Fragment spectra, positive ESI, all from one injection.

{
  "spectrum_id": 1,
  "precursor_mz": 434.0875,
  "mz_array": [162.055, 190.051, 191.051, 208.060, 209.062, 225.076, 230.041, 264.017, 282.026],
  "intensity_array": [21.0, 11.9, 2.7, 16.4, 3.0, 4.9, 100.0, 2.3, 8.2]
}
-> Candidate ion formulas, none certain: C20H20NO8S+ (100% of fragment height). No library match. RT 2.9 min.

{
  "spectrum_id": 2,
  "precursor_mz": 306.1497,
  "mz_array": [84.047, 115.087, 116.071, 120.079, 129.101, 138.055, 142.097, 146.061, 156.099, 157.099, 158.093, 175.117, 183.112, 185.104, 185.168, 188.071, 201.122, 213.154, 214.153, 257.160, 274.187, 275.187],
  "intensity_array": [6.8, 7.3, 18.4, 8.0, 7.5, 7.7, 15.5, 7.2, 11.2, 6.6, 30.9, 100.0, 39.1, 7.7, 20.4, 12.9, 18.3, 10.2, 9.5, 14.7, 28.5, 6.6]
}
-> Fragments with one fitting formula: 116.071 C5H10NO2+, 115.087 C5H11N2O+. No formula scored well. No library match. RT 3.0 min.

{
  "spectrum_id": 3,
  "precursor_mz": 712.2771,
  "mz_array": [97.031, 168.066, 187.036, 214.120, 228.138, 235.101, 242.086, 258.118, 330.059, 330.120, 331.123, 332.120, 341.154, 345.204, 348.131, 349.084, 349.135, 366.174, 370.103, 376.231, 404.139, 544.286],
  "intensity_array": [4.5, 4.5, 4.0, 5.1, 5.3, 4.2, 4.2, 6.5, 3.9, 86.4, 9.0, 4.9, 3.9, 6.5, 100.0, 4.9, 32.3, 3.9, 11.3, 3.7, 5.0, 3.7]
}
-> Candidate ion formulas, none certain: C33H46NO16+ (94% of fragment height). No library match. RT 3.0 min.

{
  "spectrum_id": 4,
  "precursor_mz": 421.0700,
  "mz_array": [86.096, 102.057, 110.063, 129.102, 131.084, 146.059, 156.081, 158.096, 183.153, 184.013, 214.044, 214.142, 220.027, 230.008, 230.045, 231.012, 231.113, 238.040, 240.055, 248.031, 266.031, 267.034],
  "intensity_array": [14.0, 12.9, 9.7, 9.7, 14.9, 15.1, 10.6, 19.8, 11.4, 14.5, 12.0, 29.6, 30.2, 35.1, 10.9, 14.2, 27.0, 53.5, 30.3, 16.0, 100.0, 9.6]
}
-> Fragments with one fitting formula: 158.096 C11H12N+, 156.081 C11H10N+, 86.096 C5H12N+. Candidate ion formulas, none certain: C15H21N2O8S2+ (85% of fragment height). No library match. RT 3.2 min.

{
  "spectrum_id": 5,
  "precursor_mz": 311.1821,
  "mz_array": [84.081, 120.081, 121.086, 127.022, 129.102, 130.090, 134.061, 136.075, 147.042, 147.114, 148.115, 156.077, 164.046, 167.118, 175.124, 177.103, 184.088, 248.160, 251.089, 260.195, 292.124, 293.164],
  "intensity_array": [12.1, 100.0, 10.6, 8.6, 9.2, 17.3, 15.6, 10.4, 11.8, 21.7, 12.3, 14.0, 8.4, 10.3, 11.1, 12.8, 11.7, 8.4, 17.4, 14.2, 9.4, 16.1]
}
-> Fragments with one fitting formula: 120.081 C8H10N+, 84.081 C5H10N+. No formula scored well. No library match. RT 3.3 min.

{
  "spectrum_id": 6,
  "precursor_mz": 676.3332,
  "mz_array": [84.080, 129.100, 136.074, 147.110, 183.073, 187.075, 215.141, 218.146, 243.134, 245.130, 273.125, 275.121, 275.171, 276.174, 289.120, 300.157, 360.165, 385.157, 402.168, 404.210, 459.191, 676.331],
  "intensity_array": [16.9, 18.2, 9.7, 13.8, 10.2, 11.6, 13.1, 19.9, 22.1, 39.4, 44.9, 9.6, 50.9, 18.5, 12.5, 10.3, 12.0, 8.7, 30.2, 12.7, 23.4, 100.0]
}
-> Fragments with one fitting formula: 84.080 C5H10N+. No formula scored well. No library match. RT 3.3 min.

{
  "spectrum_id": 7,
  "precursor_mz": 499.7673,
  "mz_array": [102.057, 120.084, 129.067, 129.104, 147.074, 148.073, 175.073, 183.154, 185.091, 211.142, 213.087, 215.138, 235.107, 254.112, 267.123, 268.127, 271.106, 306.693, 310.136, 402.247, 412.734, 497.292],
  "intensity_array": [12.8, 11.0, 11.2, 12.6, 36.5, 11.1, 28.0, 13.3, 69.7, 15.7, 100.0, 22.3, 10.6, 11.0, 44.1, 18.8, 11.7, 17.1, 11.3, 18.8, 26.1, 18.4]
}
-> No formula scored well. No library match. RT 3.4 min.

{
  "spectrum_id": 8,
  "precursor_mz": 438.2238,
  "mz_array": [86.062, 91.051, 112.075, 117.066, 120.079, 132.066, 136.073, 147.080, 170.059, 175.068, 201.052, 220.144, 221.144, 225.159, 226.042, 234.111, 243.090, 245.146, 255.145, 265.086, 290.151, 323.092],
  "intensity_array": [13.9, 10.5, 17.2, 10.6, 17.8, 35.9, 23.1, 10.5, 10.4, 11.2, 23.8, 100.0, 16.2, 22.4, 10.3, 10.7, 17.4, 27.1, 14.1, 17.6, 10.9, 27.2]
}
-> Fragments with one fitting formula: 132.066 C5H10NO3+. No formula scored well. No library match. RT 3.6 min.

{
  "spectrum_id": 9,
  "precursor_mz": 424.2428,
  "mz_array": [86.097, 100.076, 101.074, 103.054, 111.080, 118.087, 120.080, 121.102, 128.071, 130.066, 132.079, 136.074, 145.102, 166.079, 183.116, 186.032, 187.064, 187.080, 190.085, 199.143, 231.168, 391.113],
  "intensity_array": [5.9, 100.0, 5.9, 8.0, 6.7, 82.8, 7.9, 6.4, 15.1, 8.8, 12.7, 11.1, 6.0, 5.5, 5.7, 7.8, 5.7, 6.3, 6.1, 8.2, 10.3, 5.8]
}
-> Fragments with one fitting formula: 145.102 C11H13+, 130.066 C9H8N+, 121.102 C9H13+, 118.087 C5H12NO2+, 103.054 C8H7+, 86.097 C5H12N+. No formula scored well. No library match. RT 3.6 min.

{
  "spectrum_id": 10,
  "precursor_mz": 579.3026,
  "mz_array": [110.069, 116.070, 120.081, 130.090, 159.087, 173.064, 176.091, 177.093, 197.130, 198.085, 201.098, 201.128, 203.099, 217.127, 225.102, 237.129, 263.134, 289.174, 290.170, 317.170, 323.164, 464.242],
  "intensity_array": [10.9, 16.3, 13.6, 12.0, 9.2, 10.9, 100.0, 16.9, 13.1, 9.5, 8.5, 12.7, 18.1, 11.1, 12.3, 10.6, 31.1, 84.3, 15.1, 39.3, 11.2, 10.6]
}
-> Fragments with one fitting formula: 120.081 C8H10N+, 116.070 C5H10NO2+. No formula scored well. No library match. RT 3.7 min.

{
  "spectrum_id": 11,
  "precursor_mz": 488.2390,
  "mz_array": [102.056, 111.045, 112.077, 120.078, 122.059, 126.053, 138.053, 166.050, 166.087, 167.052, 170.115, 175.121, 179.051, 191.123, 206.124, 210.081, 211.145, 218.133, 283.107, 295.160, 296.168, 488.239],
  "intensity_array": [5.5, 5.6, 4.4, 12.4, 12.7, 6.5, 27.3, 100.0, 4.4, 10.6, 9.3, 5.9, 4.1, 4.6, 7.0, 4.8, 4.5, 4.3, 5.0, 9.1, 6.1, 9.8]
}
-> Fragments with one fitting formula: 111.045 C6H7O2+, 102.056 C4H8NO2+. No formula scored well. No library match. RT 3.9 min.

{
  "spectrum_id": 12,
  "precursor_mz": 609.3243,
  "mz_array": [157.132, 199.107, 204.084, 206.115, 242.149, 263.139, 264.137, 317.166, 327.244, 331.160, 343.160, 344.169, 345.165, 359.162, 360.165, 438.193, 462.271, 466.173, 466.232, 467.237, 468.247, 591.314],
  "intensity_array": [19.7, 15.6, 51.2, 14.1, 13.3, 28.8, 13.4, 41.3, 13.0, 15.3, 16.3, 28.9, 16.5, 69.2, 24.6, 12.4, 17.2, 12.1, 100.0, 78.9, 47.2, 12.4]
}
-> Best ion formula, uncertain: C33H45N4O7+. The call may need more than this one scan. (p = 0.62). RT 4.3 min.
Peaks:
157.132 C8H17N2O+
199.107 C9H15N2O3+
242.149 C11H20N3O3+
263.139 C14H19N2O3+
264.137 C18H18NO+
317.166 C21H21N2O+
327.244 C21H31N2O+
331.160 C13H23N4O6+
343.160 C14H23N4O6+
344.169 C16H26NO7+
345.165 C15H25N2O7+
438.193 C25H28NO6+ (loss of C8H17N3O)
466.232 C26H32N3O5+ (loss of C7H13NO2)
468.247 C26H34N3O5+ (loss of C7H11NO2)
591.314 C33H43N4O6+ (loss of H2O)

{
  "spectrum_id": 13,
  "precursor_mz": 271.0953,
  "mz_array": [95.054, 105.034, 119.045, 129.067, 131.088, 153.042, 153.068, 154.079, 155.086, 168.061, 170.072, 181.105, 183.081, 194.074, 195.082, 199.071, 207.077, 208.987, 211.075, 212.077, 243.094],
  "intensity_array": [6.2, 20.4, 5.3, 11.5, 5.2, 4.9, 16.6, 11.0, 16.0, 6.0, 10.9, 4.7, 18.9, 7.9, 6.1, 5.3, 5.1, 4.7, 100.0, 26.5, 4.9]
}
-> C16H15O4+; most likely C16H14O4 as [M+H]+. No structure assigned. (p = 0.88). RT 4.5 min.
Peaks:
105.034 C7H5O+ (loss of C9H10O3)
153.068 C12H9+ (loss of C4H6O4)
155.086 C12H11+ (loss of C4H4O4)
183.081 C13H11O+ (loss of C3H4O3)
211.075 C14H11O2+ (loss of C2H4O2)

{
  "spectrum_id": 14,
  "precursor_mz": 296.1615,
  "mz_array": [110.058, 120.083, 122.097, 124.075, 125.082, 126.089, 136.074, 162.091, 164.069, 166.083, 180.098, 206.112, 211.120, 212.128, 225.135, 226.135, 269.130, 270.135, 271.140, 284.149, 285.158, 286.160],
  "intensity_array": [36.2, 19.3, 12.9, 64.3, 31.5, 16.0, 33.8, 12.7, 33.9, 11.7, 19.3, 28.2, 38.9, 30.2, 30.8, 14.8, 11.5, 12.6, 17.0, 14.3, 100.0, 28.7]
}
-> Fragments with one fitting formula: 122.097 C8H12N+. No formula scored well. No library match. RT 4.6 min.

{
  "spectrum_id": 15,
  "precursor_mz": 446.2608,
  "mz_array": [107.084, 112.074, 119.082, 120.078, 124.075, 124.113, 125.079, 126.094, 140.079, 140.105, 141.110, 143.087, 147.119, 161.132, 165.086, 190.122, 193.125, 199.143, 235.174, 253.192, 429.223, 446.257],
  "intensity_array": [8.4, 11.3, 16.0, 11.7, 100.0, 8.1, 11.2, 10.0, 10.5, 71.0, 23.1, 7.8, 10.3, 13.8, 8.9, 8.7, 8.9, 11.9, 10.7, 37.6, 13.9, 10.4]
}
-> Fragments with one fitting formula: 161.132 C12H17+, 143.087 C11H11+, 124.113 C8H14N+. No formula scored well. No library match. RT 5.1 min.

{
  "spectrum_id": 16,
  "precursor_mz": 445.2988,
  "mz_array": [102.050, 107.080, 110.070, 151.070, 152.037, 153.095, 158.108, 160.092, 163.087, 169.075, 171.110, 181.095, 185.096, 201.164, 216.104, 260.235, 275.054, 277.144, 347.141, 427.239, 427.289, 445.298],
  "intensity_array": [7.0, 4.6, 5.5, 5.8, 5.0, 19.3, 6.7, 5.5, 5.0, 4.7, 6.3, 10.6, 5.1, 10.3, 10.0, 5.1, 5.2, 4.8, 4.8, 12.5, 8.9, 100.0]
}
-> Mass differences fit H2O to 427.289. Fragments with one fitting formula: 107.080 C3H11N2O2+. No formula scored well. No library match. RT 5.3 min.

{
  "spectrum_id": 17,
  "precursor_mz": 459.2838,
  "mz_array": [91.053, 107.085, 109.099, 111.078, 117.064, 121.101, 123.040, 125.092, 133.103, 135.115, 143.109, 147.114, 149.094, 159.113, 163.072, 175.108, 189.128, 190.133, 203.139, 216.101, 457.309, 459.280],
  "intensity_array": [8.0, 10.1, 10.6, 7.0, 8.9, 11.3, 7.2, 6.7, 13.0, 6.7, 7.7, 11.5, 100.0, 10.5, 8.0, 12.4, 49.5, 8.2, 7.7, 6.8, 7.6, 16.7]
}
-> Fragments with one fitting formula: 121.101 C9H13+, 107.085 C8H11+. No formula scored well. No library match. RT 5.5 min.

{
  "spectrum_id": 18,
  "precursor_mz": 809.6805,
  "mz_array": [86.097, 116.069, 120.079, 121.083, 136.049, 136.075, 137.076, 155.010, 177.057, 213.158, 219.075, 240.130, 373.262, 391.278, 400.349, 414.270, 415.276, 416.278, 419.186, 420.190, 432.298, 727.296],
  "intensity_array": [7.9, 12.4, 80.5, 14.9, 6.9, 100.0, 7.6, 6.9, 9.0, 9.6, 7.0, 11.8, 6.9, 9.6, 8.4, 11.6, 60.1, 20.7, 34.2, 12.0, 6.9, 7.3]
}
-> Fragments with one fitting formula: 116.069 C5H10NO2+, 86.097 C5H12N+. No formula scored well. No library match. RT 5.7 min.

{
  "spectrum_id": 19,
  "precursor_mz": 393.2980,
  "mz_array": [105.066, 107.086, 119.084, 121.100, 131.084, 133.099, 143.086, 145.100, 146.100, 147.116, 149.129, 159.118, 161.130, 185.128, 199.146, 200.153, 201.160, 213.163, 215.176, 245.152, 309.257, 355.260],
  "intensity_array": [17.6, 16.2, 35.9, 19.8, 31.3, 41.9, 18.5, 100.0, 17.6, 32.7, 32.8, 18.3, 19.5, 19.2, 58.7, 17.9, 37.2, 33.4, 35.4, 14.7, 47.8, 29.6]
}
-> Fragments with one fitting formula: 143.086 C11H11+, 107.086 C8H11+. No formula scored well. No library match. RT 5.9 min.

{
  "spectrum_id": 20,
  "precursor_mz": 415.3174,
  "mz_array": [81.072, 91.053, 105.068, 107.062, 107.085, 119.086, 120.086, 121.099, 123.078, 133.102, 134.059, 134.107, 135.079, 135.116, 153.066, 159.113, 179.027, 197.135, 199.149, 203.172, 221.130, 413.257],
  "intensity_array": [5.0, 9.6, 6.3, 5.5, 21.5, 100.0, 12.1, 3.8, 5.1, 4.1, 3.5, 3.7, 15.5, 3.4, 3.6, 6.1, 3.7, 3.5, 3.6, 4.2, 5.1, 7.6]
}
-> Best ion formula, uncertain: C27H43O3+. The call may need more than this one scan. (p = 0.67). RT 6.0 min.
Peaks:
91.053 C7H7+
107.085 C8H11+
119.086 C9H11+
133.102 C10H13+
135.079 C9H11O+

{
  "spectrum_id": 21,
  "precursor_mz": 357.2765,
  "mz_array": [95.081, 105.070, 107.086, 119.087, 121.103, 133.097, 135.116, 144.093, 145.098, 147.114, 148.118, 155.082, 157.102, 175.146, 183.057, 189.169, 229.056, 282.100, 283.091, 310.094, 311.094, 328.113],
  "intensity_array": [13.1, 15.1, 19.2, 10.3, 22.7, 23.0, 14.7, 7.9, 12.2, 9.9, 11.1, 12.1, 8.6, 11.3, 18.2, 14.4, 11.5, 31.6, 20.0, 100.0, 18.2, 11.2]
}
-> Best ion formula, uncertain: C24H37O2+. Much of the strong signal is not assigned to this ion. RT 6.1 min.

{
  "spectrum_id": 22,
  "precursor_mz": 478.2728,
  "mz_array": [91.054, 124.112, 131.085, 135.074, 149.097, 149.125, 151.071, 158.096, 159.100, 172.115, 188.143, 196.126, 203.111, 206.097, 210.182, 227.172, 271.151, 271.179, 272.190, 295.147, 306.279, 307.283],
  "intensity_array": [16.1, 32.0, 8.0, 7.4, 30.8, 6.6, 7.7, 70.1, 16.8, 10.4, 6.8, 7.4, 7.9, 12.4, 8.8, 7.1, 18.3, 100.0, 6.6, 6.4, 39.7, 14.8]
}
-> Fragments with one fitting formula: 158.096 C11H12N+, 149.097 C10H13O+, 124.112 C8H14N+, 91.054 C7H7+. No formula scored well. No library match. RT 6.1 min.

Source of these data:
Organism or sample type: Mus musculus
Acquired on: maXis
Preparation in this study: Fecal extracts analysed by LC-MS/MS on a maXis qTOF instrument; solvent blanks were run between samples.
Sample metadata: treatment: antibiotics (ampicillin, vancomycin, neomycin, metronidazole) and bile acid gavage; method: maXis qTOF, LC-MS/MS; time: before antibiotics; material: feces
Dataset: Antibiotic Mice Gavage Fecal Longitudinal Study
